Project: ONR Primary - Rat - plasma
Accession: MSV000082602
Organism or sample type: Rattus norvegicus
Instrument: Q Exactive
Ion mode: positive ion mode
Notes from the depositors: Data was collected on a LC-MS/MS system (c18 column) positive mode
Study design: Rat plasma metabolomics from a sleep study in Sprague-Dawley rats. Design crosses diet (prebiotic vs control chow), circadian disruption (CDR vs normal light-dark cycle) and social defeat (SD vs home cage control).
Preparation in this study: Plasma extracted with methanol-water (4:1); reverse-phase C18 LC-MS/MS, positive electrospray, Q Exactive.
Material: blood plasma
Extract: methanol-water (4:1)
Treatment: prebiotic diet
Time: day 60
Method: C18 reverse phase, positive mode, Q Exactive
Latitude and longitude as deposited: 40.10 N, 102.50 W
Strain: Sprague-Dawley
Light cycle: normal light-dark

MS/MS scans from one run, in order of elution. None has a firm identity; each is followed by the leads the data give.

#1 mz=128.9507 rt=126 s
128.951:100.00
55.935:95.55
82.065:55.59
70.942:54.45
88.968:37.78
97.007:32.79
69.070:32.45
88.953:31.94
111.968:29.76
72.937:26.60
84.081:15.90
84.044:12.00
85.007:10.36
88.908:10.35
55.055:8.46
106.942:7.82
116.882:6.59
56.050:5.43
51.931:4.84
Probably not a sample metabolite as such: iron adduct ion, FeC2H3NO2+. Confidence 0.97.

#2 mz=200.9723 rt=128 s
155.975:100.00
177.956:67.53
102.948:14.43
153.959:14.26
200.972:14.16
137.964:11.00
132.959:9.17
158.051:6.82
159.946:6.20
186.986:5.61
Reads as inorganic or metal-containing ion. Confidence 0.80.

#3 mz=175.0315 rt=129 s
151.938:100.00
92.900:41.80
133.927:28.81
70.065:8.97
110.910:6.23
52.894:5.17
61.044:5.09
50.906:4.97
Reads as inorganic or metal-containing ion. Confidence 0.80.

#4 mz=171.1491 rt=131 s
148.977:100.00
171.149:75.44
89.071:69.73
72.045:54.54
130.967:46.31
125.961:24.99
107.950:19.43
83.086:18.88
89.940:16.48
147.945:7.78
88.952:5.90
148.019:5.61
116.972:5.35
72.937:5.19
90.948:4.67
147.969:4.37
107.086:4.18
Ion formula probably C9H19N2O+.

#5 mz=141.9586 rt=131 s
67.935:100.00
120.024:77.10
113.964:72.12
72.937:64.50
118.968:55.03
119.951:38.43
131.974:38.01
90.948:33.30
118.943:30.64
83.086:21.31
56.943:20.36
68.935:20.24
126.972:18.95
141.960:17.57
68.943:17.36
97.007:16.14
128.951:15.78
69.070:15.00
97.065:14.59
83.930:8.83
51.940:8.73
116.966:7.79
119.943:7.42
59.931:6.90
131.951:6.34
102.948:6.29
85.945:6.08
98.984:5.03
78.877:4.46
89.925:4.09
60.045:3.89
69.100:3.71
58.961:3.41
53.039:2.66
Reads as inorganic or metal-containing ion. Confidence 0.80.

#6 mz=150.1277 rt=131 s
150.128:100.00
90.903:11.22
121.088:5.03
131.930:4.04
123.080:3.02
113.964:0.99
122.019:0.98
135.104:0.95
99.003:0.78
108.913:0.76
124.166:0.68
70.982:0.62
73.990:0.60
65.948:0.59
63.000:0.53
The ion is C10H16N+.

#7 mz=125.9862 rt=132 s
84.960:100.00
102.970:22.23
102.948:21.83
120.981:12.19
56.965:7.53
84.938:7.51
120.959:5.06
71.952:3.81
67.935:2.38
Reads as inorganic or metal-containing ion. Confidence 0.80.

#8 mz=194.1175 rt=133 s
194.118:100.00 <C11H16NO2+ precursor>
135.044:61.08 <C8H7O2+>
58.066:21.75 <C3H8N+>
188.924:3.80
107.049:3.33 <C7H7O+>
136.048:2.01
Tentatively (4-carboxyphenyl)methyl-trimethylazanium, C[N+](C)(C)Cc1ccc(C(=O)O)cc1 or a related isomer (C11H16NO2, [M]+). Confidence 0.52.
Candidates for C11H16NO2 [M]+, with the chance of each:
  (4-carboxyphenyl)methyl-trimethylazanium, C[N+](C)(C)Cc1ccc(C(=O)O)cc1 0.41
  (3-carboxyphenyl)methyl-trimethylazanium, C[N+](C)(C)Cc1cccc(C(=O)O)c1 0.06
  something else 0.53

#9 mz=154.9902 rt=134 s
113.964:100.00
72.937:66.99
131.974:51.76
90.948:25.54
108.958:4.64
Reads as inorganic or metal-containing ion. Confidence 0.80.

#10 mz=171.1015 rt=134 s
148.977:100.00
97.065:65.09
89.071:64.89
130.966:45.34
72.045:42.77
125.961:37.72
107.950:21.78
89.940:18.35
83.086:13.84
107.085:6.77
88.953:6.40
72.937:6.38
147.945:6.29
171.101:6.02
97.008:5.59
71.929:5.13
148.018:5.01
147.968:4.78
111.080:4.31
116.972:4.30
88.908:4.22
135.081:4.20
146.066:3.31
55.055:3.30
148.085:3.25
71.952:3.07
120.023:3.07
The ion is C9H15O3+. A better scan would help confirm this. Much of the strong signal is not assigned to this ion.

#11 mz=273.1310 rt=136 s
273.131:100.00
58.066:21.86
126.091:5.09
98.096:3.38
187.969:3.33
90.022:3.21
No formula scored well. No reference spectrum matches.

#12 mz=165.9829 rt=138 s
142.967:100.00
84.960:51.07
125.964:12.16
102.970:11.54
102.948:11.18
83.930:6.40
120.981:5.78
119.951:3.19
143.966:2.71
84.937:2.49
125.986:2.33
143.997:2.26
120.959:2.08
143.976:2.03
Reads as inorganic or metal-containing ion. Confidence 0.80.

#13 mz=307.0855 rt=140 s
307.085:100.00 <C13H15N4O3S+ precursor>
204.044:39.92 <C6H10N3O3S+>
124.087:34.72 <C6H10N3+ (piece *Nc1nc(C)cc(C)n1)>
184.006:22.94 <C7H6NO3S+ (piece *S(=O)(=O)c1ccc(NC=O)cc1)>
241.108:12.07 <C13H13N4O+>
136.039:5.64 <C7H6NO2+>
123.079:5.37
65.039:4.67 <C5H5+>
93.034:4.46 <C6H5O+>
120.044:4.44 <C7H6NO+ (piece *c1ccc(NC=O)cc1)>
95.060:2.90 <C5H7N2+>
91.062:2.46
[M+H]+ of C13H14N4O3S, probably Cc1cc(C)nc(NS(=O)(=O)c2ccc(NC=O)cc2)n1. Class: Benzene and substituted derivatives. Confidence 0.72.
Candidates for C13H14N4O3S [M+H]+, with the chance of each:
  Cc1cc(C)nc(NS(=O)(=O)c2ccc(NC=O)cc2)n1 0.72
  something else 0.28

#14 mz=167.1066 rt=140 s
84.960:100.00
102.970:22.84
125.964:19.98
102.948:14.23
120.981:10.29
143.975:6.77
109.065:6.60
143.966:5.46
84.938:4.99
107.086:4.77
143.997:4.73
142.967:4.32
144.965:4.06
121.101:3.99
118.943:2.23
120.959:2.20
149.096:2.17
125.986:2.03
Ion formula probably C10H15O2+. This spectrum alone may not be enough to confirm it. Much of the strong signal is not assigned to this ion.

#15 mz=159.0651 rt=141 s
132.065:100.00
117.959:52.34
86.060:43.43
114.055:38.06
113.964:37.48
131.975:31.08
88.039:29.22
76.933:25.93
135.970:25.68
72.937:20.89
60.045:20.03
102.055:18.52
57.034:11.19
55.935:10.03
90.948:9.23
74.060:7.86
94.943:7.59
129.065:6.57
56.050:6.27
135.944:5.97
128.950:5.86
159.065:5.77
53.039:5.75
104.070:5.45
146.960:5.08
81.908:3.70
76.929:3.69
Reads as inorganic or metal-containing ion. A better scan would help confirm this. Confidence 0.78.

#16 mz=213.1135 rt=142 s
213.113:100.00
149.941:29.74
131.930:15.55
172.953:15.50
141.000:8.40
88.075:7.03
Reads as inorganic or metal-containing ion. A better scan would help confirm this. Confidence 0.78.
